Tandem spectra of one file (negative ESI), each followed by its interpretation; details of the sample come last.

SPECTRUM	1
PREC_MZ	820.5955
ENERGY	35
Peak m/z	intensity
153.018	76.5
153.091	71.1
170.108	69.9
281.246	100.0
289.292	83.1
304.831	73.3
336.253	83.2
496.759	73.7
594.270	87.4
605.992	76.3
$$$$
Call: Best ion formula, uncertain: C44H85NO10P-. What was isolated is the M+2 isotope of that ion. (p = 0.76) The spectrum may be mixed. Eluted at 7.8 min.

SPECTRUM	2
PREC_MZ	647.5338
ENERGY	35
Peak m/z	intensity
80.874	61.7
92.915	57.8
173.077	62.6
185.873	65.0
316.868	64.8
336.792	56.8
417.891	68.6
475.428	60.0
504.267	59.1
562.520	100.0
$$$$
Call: Reads as inorganic or metal-containing ion. (p = 0.65). Eluted at 7.9 min.

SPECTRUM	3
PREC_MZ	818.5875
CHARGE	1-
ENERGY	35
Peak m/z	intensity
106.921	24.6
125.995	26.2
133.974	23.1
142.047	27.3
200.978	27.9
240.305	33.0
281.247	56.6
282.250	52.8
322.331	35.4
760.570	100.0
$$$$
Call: Composition C44H85NO10P-; not identified further. Class: Glycerophospholipids. This scan alone may not settle the call. (p = 0.97). Eluted at 7.9 min.
Assigned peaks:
- 125.995: CH5NO4P-
- 133.974: C2NO6-
- 200.978: C3H6O8P-
- 281.247: C18H33O2-

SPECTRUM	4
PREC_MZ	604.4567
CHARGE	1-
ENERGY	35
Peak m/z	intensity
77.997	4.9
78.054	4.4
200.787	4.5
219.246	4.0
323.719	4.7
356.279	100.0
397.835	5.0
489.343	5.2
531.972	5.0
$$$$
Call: Ranked ion formulas (unconfirmed): C36H62NO6- (score 0.40, explains 61%). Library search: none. Eluted at 7.9 min.

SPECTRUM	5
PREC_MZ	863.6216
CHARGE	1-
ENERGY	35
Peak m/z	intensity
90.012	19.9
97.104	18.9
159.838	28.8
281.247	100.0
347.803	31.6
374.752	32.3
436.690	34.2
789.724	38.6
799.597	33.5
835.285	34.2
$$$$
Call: Composition C47H89N2NaO8P-; not identified further. This ion alone may not settle the call. Eluted at 8.0 min.

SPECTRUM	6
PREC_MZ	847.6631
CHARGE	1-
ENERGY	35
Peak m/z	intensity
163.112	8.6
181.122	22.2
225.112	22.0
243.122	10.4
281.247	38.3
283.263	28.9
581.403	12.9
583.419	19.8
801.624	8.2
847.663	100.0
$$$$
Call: Best ion formula, uncertain: C51H91O9-. Eluted at 8.0 min.
Assigned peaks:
- 163.112: C11H15O-
- 181.122: C11H17O2-
- 225.112: C12H17O4-
- 243.122: C12H19O5-
- 281.247: C18H33O2-
- 283.263: C18H35O2-
- 581.403: C33H57O8-
- 583.419: C33H59O8-
- 801.624: C49H85O8- loss of C2H6O
- 847.663: C51H91O9- precursor

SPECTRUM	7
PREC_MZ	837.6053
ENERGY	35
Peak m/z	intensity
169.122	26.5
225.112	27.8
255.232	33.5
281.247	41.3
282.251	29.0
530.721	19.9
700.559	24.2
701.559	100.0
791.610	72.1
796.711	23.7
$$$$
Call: Best ion formula, uncertain: C45H87N2NaO8P-. This ion alone may not settle the call. (p = 0.53). Eluted at 8.1 min.
Assigned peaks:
- 255.232: C16H31O2-

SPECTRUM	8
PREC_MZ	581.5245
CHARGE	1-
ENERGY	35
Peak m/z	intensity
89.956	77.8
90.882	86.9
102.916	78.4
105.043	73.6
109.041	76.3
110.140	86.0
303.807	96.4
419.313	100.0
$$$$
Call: Best ion formula, uncertain: C35H69N2O4-. This scan alone may not settle the call. Some main peaks are unassigned, so the spectrum may be mixed. Eluted at 8.1 min.

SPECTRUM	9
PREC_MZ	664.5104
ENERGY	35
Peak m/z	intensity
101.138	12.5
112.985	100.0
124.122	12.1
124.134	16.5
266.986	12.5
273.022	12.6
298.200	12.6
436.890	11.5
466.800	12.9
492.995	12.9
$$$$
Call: Best ion formula, uncertain: C37H71NNaO7-. This ion alone may not settle the call. (p = 0.51). Eluted at 8.1 min.
Assigned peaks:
- 112.985: C2H2NaO4-

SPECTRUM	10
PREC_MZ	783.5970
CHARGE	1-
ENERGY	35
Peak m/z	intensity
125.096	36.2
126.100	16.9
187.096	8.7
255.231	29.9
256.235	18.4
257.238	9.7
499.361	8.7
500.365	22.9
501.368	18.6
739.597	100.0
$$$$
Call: Composition C45H83O10-; not identified further. This ion alone may not settle the call. Eluted at 8.2 min.

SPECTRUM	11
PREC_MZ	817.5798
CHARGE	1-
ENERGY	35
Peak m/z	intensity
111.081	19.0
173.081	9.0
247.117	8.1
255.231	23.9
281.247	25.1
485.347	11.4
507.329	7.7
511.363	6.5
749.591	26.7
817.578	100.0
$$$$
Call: Likely formula C45H82O8 ([M-H+HCOONa]-, ion C46H82NaO10-). This ion alone may not settle the call. (p = 0.86). Eluted at 8.3 min.
Assigned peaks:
- 111.081: C7H11O-
- 173.081: C8H13O4-
- 255.231: C16H31O2-
- 817.578: C46H82NaO10- precursor

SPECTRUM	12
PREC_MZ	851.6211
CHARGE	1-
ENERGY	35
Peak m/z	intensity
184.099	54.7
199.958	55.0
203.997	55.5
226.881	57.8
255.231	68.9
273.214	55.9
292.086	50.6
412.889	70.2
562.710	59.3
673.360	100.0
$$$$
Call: Best ion formula, uncertain: C46H89N2NaO8P-. This ion alone may not settle the call. Eluted at 8.3 min.

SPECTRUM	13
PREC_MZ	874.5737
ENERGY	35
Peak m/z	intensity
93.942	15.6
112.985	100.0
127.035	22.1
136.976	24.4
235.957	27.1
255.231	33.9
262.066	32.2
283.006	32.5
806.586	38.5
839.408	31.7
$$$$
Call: Best ion formula, uncertain: C44H86NNaO12P-. This ion alone may not settle the call. (p = 0.66). Eluted at 8.3 min.
Assigned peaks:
- 112.985: C2H2NaO4-
- 235.957: C3H4NNaO8P-
- 255.231: C16H31O2-

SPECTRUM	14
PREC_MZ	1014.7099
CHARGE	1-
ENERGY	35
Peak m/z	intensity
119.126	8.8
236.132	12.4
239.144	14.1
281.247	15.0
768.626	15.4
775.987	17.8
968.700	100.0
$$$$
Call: Best ion formula, uncertain: C59H101NO10P-. This scan alone may not settle the call. (p = 0.70). Eluted at 8.3 min.
Assigned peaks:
- 239.144: C17H19O-
- 281.247: C18H33O2-
- 968.700: C58H99NO8P- loss of CH2O2

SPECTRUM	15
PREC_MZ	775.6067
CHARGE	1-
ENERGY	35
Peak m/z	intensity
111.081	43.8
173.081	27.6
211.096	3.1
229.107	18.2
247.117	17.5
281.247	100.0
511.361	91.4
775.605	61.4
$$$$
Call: Best ion formula, uncertain: C47H83O8-. Eluted at 8.3 min.
Assigned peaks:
- 111.081: C7H11O-
- 173.081: C8H13O4-
- 229.107: C11H17O5-
- 247.117: C11H19O6-
- 281.247: C18H33O2-
- 511.361: C29H51O7-
- 775.605: C47H83O8- precursor

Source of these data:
Species: Homo sapiens
Mass spectrometer: Obitrap ID-X Tribrid
Decomposition stage: Skeletonised
Method: HILIC, negative ESI, metabolomics
Time: 872 days post-mortem
Material: tibial bone
Clinical group: deceased body donor
Title: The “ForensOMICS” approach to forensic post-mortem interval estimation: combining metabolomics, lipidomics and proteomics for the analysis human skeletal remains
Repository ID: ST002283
